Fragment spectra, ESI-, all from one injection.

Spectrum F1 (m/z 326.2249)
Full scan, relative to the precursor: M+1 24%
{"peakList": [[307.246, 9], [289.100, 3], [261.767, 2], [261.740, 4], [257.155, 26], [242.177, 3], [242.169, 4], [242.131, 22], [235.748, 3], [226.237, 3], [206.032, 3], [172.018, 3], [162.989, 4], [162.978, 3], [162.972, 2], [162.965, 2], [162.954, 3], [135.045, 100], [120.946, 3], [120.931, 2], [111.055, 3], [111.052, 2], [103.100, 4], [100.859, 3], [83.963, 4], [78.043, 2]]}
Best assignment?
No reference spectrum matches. Candidate ion formulas, none certain: C18H33NO2P-, score 0.27. Elutes at 96.8 min. Energy setting: 35.

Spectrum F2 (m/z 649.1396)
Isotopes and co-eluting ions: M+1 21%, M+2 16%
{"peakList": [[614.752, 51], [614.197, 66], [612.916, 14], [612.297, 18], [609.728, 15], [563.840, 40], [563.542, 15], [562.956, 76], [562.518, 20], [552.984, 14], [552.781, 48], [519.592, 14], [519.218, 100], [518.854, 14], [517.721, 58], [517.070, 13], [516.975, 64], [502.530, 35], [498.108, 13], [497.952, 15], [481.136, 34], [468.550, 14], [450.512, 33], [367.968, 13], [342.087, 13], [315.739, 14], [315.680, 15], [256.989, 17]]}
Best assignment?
Likely inorganic or metal-containing ion. Elutes at 97.5 min. Energy setting: 35.

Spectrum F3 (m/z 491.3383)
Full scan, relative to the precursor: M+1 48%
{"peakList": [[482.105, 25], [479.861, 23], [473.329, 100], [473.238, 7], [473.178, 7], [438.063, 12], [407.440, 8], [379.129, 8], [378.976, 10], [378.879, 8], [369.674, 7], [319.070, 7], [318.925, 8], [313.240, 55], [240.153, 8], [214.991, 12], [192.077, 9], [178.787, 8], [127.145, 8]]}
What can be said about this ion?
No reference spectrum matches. Candidate ion formulas, none certain: C29H47O6-, score 0.83; C30H43N4O2-, score 0.16. If right, neutral C29H48O6, [M-H]-. Assuming C29H47O6-: fragment formulas: 473.329 C29H45O5-, 313.240 C18H33O4-. Mass differences fit H2O to 473.329. Elutes at 98.0 min. Energy setting: 35.

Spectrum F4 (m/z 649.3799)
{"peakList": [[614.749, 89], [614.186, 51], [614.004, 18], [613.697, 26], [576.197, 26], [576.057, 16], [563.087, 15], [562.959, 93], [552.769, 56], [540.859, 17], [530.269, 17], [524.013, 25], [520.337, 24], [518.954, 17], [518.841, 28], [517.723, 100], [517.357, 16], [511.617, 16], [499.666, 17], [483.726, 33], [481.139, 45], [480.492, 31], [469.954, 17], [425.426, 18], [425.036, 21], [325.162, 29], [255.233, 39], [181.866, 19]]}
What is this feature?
Tentative composition C32H57O13-. Much of the strong signal is not assigned to this ion. The spectrum may be mixed. Elutes at 98.4 min. Energy setting: 35.

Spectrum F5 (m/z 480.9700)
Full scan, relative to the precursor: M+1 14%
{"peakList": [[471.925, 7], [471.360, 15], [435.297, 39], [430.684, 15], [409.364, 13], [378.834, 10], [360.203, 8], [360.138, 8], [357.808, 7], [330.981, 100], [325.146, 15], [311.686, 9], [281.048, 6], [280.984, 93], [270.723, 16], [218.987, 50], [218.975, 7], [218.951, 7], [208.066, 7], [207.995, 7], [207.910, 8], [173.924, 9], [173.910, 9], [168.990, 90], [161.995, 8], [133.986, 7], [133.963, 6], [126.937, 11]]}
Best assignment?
Likely inorganic or metal-containing ion. Elutes at 100.2 min. Energy setting: 35.

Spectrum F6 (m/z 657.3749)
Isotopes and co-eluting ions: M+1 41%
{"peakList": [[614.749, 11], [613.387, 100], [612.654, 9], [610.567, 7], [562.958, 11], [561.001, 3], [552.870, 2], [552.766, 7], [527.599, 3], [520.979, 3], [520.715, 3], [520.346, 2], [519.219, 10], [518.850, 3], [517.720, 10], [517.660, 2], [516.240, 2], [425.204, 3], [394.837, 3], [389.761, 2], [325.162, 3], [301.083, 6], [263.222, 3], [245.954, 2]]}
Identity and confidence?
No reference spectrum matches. Candidate ion formulas, none certain: C36H53N2O9-, score 0.13. Mass differences fit CO2 to 613.387. Elutes at 102.8 min. Energy setting: 35.

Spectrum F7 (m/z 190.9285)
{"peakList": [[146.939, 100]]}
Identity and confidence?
Likely inorganic or metal-containing ion. Elutes at 105.7 min. Energy setting: 35.

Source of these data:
Listed for the study as a whole: Petroselinum crispum, blank sample
Acquired on: LTQ-FT (Thermo Fisher Scientific)
Sample: treatment: cultivation shelf grown; tissue: shoot; cultivar: Paramount; organism: Petroselinum crispum
Study: LC-MS analysis of parsley
